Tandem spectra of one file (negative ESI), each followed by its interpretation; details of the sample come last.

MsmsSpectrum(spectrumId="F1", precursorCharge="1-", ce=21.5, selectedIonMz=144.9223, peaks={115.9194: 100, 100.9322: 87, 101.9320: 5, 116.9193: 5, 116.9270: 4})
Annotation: Likely inorganic or metal-containing ion. RT 2.2 min.

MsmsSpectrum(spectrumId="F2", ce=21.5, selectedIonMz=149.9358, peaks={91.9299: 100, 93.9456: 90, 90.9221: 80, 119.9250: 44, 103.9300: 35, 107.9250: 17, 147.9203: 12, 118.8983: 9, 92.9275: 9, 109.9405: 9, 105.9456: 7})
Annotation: Likely inorganic or metal-containing ion. RT 2.2 min.

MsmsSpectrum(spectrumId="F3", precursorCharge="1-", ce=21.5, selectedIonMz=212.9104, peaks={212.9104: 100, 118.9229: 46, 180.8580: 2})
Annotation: Likely inorganic or metal-containing ion. RT 2.2 min.

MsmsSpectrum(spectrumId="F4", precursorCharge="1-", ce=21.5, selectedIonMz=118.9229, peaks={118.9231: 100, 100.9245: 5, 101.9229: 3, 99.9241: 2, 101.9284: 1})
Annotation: Likely inorganic or metal-containing ion. RT 2.2 min.

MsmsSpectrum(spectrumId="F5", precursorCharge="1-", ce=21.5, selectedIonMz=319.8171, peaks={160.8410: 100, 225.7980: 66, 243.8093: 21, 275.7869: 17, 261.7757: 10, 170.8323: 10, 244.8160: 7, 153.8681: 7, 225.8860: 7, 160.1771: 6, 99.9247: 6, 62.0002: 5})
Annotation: Likely inorganic or metal-containing ion. RT 2.2 min.

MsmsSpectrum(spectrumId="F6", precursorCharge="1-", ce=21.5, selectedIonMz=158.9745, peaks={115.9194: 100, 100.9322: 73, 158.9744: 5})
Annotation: Likely inorganic or metal-containing ion. RT 2.2 min.

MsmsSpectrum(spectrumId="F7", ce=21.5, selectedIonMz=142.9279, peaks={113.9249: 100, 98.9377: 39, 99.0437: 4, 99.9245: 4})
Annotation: Likely inorganic or metal-containing ion. RT 2.3 min.

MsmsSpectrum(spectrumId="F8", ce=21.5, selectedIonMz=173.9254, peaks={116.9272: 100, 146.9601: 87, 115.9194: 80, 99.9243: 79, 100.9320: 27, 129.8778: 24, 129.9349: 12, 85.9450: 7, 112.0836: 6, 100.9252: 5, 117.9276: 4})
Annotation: Likely inorganic or metal-containing ion. RT 2.3 min.

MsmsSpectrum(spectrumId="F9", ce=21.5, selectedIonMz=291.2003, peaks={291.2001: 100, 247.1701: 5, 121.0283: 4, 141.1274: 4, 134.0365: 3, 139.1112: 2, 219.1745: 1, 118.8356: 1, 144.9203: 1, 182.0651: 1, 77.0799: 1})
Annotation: Ion formula probably C15H31O3S-. RT 2.3 min.

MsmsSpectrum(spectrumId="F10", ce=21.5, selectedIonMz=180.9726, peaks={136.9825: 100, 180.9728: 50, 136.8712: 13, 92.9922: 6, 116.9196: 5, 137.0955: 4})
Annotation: Likely inorganic or metal-containing ion. RT 2.3 min.

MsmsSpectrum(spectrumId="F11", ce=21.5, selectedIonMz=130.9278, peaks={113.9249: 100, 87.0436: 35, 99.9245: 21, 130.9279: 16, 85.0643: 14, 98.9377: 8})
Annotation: Likely inorganic or metal-containing ion. RT 2.3 min.

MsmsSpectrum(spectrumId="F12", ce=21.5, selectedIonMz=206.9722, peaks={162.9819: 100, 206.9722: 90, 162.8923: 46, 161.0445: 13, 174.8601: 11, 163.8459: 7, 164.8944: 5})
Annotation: Likely inorganic or metal-containing ion. RT 2.3 min.

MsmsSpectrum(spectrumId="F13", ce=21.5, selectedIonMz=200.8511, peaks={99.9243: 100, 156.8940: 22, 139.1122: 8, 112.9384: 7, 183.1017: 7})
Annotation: Likely inorganic or metal-containing ion. A better scan would help confirm this. The spectrum may be mixed. RT 2.3 min.

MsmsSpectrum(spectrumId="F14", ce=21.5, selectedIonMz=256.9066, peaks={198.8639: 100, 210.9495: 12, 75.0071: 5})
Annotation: Likely inorganic or metal-containing ion. A better scan would help confirm this. RT 2.3 min.

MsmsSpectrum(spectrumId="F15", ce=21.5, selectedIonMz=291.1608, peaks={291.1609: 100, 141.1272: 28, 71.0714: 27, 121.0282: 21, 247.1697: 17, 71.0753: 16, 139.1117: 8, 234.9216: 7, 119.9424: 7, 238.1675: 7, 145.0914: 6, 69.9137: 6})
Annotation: Ion formula probably C17H23O4-. A better scan would help confirm this. The spectrum may be mixed. RT 2.3 min.

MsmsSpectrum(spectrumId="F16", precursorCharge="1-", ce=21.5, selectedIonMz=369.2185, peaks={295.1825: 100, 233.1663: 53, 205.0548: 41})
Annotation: Ion formula probably C22H29N2O3-. RT 2.3 min.

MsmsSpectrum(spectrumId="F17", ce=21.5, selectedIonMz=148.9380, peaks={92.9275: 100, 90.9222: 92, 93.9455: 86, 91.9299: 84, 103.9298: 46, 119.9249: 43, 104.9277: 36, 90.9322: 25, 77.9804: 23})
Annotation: Likely inorganic or metal-containing ion. The spectrum may be mixed. RT 2.3 min.

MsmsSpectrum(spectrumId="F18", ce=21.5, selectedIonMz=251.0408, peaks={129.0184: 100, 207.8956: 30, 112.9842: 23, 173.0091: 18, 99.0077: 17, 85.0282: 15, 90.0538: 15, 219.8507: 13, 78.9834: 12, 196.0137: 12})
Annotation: The ion is C8H11O9-. RT 2.3 min.

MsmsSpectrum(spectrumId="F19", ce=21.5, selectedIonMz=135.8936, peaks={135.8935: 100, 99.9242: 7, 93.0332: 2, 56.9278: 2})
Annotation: Likely inorganic or metal-containing ion. A better scan would help confirm this. RT 2.3 min.

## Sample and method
Organism or sample type: Solanum lycopersicum
Mass spectrometer: Thermo Q Exactive Plus Orbitrap
Material: roots
Strain: Moneymaker
Extract: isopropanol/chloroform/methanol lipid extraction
Method: C30 reversed phase, negative mode
Treatment: control (no waterlogging)
This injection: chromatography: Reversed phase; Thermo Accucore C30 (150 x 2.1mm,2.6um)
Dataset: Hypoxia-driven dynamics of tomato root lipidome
